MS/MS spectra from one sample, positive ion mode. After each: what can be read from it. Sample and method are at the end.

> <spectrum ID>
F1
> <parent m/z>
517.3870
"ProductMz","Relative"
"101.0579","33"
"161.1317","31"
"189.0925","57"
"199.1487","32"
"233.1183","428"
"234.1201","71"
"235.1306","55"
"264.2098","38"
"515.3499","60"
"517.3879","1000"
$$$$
Likely formula C30H54O5 ([M+Na]+, ion C30H54NaO5+). This scan alone may not settle the call. Confidence 0.82. RT = 532 s.
Assigned peaks: m/z 517.3879 C30H54NaO5+ precursor | m/z 233.1183 C14H17O3+ | m/z 199.1487 C15H19+ | m/z 161.1317 C12H17+

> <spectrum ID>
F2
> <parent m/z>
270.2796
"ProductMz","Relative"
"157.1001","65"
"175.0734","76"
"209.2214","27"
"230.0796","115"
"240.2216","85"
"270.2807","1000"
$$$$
Ion formula probably C17H36NO+. This scan alone may not settle the call. RT = 534 s

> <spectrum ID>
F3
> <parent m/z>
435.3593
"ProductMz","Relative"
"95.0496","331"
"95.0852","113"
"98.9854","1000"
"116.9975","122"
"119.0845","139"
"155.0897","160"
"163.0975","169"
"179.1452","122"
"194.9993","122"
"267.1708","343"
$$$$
Likely formula C24H51O4P ([M+H]+, ion C24H52O4P+). RT = 537 s

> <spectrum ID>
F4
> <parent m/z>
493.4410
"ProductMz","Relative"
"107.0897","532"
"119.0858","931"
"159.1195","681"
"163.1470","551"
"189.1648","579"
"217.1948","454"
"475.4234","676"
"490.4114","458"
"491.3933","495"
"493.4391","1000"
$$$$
Small ions: 119.0858 C9H11+. RT = 538 s

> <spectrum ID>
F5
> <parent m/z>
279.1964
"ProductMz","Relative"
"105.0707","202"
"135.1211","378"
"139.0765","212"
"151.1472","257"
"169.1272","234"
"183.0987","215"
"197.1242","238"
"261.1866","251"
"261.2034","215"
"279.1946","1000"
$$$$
Ion formula probably C17H27O3+. This scan alone may not settle the call. RT = 539 s

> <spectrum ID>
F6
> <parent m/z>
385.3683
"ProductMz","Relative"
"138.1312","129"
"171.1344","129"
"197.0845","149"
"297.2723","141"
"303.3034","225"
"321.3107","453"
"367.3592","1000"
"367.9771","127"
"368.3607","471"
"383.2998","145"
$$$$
Ion formula probably C24H49O3+. RT = 539 s

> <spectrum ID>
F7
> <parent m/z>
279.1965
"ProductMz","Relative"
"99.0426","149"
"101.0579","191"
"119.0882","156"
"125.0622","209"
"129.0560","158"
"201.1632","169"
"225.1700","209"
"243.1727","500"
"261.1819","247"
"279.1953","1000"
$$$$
Ion formula probably C17H27O3+. This scan alone may not settle the call. RT = 540 s

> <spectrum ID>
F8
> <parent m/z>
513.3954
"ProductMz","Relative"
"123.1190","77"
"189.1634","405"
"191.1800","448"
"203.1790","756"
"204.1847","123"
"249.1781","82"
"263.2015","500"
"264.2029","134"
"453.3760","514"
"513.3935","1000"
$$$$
Composition C33H53O4+; not identified further. This scan alone may not settle the call. Confidence 0.96. RT = 540 s.
Assigned peaks: m/z 513.3935 C33H53O4+ precursor | m/z 263.2015 C17H27O2+ | m/z 203.1790 C15H23+ | m/z 191.1800 C14H23+ | m/z 189.1634 C14H21+

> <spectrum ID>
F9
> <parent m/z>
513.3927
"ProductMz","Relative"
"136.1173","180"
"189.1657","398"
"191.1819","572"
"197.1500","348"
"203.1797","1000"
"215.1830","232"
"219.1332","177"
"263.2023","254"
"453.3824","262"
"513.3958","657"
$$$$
Ion formula probably C33H53O4+. Much of the strong signal is not assigned to this ion. RT = 543 s

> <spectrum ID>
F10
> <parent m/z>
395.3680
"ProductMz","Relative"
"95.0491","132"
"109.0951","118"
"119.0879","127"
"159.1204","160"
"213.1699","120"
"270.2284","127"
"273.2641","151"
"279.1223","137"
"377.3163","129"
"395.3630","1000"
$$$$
Ion formula probably C29H47+. This scan alone may not settle the call. Much of the strong signal is not assigned to this ion. RT = 543 s

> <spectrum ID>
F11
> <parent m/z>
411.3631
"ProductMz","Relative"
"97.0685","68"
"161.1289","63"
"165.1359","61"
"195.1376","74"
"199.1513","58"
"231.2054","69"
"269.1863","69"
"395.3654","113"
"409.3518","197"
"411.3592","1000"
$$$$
Ion formula probably C29H47O+. This scan alone may not settle the call. RT = 545 s

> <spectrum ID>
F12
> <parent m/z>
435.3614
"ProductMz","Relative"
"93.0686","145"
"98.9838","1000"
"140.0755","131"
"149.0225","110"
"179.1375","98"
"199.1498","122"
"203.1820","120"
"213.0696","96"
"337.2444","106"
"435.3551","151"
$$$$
[M+H]+ of C24H51O4P; a weak lead is Tris(2-ethylhexyl)phosphate, CCCCC(CC)COP(=O)(OCC(CC)CCCC)OCC(CC)CCCC or something close to it. Likely class: Organic phosphoric acids and derivatives. Confidence 0.65. RT = 548 s.
Assigned peaks: m/z 435.3551 C24H52O4P+ precursor | m/z 98.9838 H4O4P+ | m/z 93.0686 C7H9+
Chance of each structure for C24H51O4P [M+H]+: Tris(2-ethylhexyl)phosphate, CCCCC(CC)COP(=O)(OCC(CC)CCCC)OCC(CC)CCCC (0.43) | something else (0.57)

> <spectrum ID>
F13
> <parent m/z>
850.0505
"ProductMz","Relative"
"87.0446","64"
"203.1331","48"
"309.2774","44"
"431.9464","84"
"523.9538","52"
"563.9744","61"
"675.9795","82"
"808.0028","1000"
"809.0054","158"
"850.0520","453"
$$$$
Precursor loses C3H6 to 808.0028. Small ions: 87.0446 C4H7O2+. RT = 549 s

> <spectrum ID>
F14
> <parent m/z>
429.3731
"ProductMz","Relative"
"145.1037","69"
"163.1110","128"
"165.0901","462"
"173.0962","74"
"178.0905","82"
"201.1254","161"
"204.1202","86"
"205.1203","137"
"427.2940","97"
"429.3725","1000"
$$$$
Ion formula probably C29H49O2+. RT = 550 s

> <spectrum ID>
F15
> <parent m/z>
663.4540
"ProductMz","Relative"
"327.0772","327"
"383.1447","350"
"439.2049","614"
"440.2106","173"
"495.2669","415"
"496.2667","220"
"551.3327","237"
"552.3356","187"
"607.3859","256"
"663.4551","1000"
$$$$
Unknown. RT = 551 s

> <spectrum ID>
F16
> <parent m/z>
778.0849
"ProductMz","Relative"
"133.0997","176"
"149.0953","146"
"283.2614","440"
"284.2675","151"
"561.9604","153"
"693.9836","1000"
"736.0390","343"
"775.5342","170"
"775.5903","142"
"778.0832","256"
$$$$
Precursor loses C3H6 to 736.0390. RT = 556 s

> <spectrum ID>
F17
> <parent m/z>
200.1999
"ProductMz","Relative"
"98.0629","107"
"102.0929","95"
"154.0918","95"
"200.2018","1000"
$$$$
Ion formula probably C12H26NO+. RT = 559 s

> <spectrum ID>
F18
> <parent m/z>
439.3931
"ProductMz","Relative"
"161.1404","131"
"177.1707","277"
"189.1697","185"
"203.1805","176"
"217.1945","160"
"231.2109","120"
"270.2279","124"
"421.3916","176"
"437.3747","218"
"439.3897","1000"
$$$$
Ion formula probably C31H51O+. This scan alone may not settle the call. RT = 561 s

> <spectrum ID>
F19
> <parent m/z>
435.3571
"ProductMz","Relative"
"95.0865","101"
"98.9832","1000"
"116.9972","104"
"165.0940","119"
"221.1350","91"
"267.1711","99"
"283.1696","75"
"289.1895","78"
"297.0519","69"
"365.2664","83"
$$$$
Likely formula C24H51O4P ([M+H]+, ion C24H52O4P+). Likely class: Organic phosphoric acids and derivatives. This scan alone may not settle the call. Confidence 0.73. RT = 563 s.
Assigned peaks: m/z 267.1711 C12H28O4P+ | m/z 98.9832 H4O4P+ | m/z 95.0865 C7H11+
Chance of each structure for C24H51O4P [M+H]+: Tris(2-ethylhexyl)phosphate, CCCCC(CC)COP(=O)(OCC(CC)CCCC)OCC(CC)CCCC (0.27) | didodecyl hydrogen phosphate, CCCCCCCCCCCCOP(=O)(O)OCCCCCCCCCCCC (0.05) | trioctyl phosphate, CCCCCCCCOP(=O)(OCCCCCCCC)OCCCCCCCC (0.03) | something else (0.65)

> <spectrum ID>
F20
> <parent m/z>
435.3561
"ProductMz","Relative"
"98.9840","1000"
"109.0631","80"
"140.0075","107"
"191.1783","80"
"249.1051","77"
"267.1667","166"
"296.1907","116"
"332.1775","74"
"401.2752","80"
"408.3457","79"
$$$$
Composition C24H52O4P+; not identified further. Likely class: Organic phosphoric acids and derivatives. This scan alone may not settle the call. Confidence 0.96. RT = 569 s.
Assigned peaks: m/z 191.1783 C14H23+ | m/z 98.9840 H4O4P+
Chance of each structure for C24H51O4P [M+H]+: Tris(2-ethylhexyl)phosphate, CCCCC(CC)COP(=O)(OCC(CC)CCCC)OCC(CC)CCCC (0.47) | didodecyl hydrogen phosphate, CCCCCCCCCCCCOP(=O)(O)OCCCCCCCCCCCC (0.04) | something else (0.49)

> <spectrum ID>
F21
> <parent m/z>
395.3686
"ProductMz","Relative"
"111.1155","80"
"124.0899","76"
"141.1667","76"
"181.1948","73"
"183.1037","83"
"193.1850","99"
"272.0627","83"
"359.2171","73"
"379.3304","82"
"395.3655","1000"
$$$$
Ion formula probably C29H47+. This scan alone may not settle the call. RT = 576 s

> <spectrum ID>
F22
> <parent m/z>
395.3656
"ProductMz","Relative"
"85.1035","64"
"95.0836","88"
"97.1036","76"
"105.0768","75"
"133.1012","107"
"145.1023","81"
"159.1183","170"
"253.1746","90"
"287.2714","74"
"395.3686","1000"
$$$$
Ion formula probably C29H47+. RT = 577 s

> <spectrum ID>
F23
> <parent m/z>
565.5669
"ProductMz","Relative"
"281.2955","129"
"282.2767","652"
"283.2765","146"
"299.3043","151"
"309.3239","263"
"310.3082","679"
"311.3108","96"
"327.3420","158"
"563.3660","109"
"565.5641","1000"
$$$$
[M+H]+ of C36H72N2O2; a weak lead is N-[2-(hexadecanoylamino)ethyl]octadecanamide, CCCCCCCCCCCCCCCCCC(=O)NCCNC(=O)CCCCCCCCCCCCCCC or something close to it. Confidence 0.69. RT = 582 s.
Assigned peaks: m/z 565.5641 C36H73N2O2+ precursor | m/z 310.3082 C20H40NO+ | m/z 309.3239 C20H41N2+ | m/z 299.3043 C18H39N2O+ | m/z 282.2767 C18H36NO+ | m/z 281.2955 C18H37N2+
Chance of each structure for C36H72N2O2 [M+H]+: N-[2-(hexadecanoylamino)ethyl]octadecanamide, CCCCCCCCCCCCCCCCCC(=O)NCCNC(=O)CCCCCCCCCCCCCCC (0.69) | something else (0.31)

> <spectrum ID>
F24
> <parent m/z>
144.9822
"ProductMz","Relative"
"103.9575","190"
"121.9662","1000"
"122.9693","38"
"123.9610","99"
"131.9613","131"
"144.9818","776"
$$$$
Ion formula probably C5H2N2NaS+. This scan alone may not settle the call. Much of the strong signal is not assigned to this ion. RT = 584 s

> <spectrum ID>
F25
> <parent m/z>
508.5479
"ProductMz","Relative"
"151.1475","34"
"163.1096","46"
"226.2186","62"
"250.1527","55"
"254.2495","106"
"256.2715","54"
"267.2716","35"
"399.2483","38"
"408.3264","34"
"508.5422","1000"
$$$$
Ion formula probably C34H70NO+. This scan alone may not settle the call. RT = 591 s

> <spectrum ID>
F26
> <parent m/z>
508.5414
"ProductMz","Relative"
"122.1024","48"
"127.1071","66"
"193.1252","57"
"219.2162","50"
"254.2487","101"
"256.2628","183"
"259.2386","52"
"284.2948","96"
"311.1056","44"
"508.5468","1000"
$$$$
Ion formula probably C34H70NO+. This scan alone may not settle the call. RT = 592 s

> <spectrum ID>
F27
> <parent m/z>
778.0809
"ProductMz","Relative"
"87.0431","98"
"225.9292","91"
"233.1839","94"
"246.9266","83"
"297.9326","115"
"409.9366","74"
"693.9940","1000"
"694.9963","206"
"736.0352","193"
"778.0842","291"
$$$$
Precursor loses C3H6 to 736.0352. Small ions: 87.0431 C4H7O2+. RT = 594 s

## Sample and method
Mass spectrometer: maXis
Run type: blank
Data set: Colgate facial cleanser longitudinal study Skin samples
